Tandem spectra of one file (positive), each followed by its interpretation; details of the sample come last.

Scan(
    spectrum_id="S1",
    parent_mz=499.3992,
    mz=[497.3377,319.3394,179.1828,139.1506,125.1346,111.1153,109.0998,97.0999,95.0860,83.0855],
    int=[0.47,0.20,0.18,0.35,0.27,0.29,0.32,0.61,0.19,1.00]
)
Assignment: Best ion formula, uncertain: C29H55O6+. Elutes at 7.4 min.

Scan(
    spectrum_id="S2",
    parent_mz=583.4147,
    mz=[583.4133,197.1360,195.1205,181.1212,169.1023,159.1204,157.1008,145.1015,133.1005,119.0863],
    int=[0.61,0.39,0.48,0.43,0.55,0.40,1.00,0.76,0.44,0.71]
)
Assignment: Low-mass fragments fit 157.1008 C12H13+, 145.1015 C11H13+, 133.1005 C10H13+, 119.0863 C9H11+. No confident formula. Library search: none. Elutes at 7.6 min.

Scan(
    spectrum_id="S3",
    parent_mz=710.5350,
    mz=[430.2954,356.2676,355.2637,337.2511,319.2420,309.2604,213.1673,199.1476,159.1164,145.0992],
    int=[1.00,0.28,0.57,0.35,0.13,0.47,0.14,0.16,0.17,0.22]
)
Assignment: Best ion formula, uncertain: C44H72NO6+. This scan alone may not settle the call. (p = 0.81). Elutes at 7.7 min.
Fragment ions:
  430.2954 C26H40NO4+
  355.2637 C24H35O2+
  337.2511 C24H33O+
  319.2420 C24H31+
  199.1476 C15H19+
  159.1164 C12H15+

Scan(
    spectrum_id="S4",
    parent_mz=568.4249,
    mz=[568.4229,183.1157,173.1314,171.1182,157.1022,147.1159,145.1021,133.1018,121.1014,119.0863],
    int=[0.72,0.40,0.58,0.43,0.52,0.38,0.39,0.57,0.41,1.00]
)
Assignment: Low-mass fragments fit 147.1159 C11H15+, 145.1021 C11H13+, 133.1018 C10H13+, 121.1014 C9H13+, 119.0863 C9H11+. No confident formula. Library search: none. Elutes at 7.7 min.

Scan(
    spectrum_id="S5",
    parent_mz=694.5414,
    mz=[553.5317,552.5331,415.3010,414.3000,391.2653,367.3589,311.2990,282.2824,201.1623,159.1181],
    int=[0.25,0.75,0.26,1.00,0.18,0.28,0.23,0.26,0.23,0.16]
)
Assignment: Best ion formula, uncertain: C44H72NO5+. Another ion of the same compound would help confirm this. Elutes at 7.8 min.

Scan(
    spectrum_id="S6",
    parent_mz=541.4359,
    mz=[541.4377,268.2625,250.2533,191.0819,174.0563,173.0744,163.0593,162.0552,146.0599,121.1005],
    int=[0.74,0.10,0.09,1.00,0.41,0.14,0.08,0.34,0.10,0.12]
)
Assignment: Low-mass fragments fit 121.1005 C9H13+. No confident formula. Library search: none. Elutes at 8.3 min.

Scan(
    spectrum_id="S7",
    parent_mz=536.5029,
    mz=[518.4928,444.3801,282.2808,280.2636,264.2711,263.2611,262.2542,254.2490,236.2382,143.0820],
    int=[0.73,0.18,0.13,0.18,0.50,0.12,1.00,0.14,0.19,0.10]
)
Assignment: C34H66NO3+; most likely C34H65NO3 as [M+H]+. No structure assigned. Likely class: Sphingolipids. This scan alone may not settle the call. (p = 0.92). Elutes at 8.4 min.
Fragment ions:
  518.4928 C34H64NO2+ (H2O lost)
  282.2808 C18H36NO+
  280.2636 C18H34NO+
  262.2542 C18H32N+
  254.2490 C16H32NO+
  236.2382 C16H30N+

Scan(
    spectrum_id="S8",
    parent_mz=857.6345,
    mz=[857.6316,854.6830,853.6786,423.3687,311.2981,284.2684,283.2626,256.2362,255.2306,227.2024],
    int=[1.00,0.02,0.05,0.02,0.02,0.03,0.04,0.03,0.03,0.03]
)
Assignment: Best ion formula, uncertain: C46H90NaO12+. This scan alone may not settle the call. Elutes at 8.4 min.

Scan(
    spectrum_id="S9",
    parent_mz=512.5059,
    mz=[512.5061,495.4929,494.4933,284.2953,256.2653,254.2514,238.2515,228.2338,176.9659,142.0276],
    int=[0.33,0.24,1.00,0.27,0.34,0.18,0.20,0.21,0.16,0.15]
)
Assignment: C32H66NO3+; most likely C32H65NO3 as [M+H]+. No structure assigned. Likely class: Sphingolipids. (p = 0.72). Elutes at 8.6 min.
Fragment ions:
  512.5061 C32H66NO3+ precursor
  494.4933 C32H64NO2+ (H2O lost)
  284.2953 C18H38NO+
  238.2515 C16H32N+

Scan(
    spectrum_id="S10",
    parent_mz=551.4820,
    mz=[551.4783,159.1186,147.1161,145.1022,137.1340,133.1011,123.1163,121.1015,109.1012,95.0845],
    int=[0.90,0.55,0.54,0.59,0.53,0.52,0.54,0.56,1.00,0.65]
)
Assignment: Low-mass fragments fit 147.1161 C11H15+, 133.1011 C10H13+, 123.1163 C9H15+, 121.1015 C9H13+, 109.1012 C8H13+. No confident formula. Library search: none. Elutes at 9.1 min.

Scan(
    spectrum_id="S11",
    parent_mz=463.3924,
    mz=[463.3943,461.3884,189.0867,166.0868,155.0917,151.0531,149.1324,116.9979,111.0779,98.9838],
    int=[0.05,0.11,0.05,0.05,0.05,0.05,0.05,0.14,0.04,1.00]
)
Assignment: Best ion formula, uncertain: C26H56O4P+. (p = 0.51). Elutes at 9.1 min.
Fragment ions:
  149.1324 C11H17+
  98.9838 H4O4P+

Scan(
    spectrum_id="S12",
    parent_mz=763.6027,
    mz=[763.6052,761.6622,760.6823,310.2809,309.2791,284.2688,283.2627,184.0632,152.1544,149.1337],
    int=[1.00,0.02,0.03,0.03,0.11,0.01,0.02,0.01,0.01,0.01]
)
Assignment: C44H84NaO8+; most likely C44H84O8 as [M+Na]+. No structure assigned. This scan alone may not settle the call. (p = 0.74). Elutes at 10.0 min.
Fragment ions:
  763.6052 C44H84NaO8+ precursor
  309.2791 C20H37O2+
  283.2627 C18H35O2+
Possible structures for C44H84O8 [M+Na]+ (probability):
  CCCCCCCCC=CCCCCCCCC(=O)OCCOCCOCCOCCOCCOC(=O)CCCCCCCCCCCCCCC (in silico) 0.12
  not listed 0.88

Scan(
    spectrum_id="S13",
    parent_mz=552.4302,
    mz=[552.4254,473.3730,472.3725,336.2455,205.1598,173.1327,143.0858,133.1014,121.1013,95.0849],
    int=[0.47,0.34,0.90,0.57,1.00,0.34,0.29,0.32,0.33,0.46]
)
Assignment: Low-mass fragments fit 173.1327 C13H17+, 143.0858 C11H11+, 133.1014 C10H13+, 121.1013 C9H13+, 95.0849 C7H11+. No confident formula. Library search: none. Elutes at 10.0 min.

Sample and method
Source: Homo sapiens
Mass spectrometer: maXis
Extract: 90% ethanol
Material: feces (swab extract)
Method: RP C18 LC-MS/MS positive, maXis qTOF
Data set: AMG 500 antibiotics 09222016
Accession: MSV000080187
